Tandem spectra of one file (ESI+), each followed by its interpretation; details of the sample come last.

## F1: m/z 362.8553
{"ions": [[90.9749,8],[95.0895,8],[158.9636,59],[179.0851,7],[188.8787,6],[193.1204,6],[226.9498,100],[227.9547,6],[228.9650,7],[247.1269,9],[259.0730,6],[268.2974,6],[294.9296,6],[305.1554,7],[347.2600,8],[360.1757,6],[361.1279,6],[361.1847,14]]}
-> Reads as inorganic or metal-containing ion. Confidence 0.80. tR 11.1 min.

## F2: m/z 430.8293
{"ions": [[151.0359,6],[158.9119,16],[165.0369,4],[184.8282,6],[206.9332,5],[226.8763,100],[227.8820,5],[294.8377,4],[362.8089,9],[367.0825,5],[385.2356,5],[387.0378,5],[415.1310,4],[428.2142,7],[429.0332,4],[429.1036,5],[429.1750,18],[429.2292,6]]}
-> Reads as inorganic or metal-containing ion. A better scan would help confirm this. Confidence 0.73. tR 12.1 min.

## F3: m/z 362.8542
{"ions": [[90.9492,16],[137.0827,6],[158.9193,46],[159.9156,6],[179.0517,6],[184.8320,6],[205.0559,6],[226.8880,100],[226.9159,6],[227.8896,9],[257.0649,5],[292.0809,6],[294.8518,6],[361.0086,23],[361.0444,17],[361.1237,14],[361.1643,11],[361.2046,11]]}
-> Reads as inorganic or metal-containing ion. A better scan would help confirm this. Confidence 0.74. tR 11.7 min.

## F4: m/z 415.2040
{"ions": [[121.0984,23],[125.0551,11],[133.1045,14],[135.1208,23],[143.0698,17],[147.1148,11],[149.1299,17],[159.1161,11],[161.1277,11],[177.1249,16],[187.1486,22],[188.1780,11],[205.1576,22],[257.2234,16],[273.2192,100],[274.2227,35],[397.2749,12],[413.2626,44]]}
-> Best ion formula, uncertain: C23H33ClNaO3+. This ion alone may not settle the call. Confidence 0.66. tR 6.3 min.
Annotated peaks: 143.0698 = C7H11O3+ | 177.1249 = C10H18NaO+ | 187.1486 = C14H19+

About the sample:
Organism or sample type: Cyanobacteria
Instrument: maXis
Preparation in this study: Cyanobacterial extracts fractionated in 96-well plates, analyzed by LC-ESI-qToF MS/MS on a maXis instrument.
Method: LC-ESI-qToF MS/MS, maXis
Project: Cyanobacteria
Accession: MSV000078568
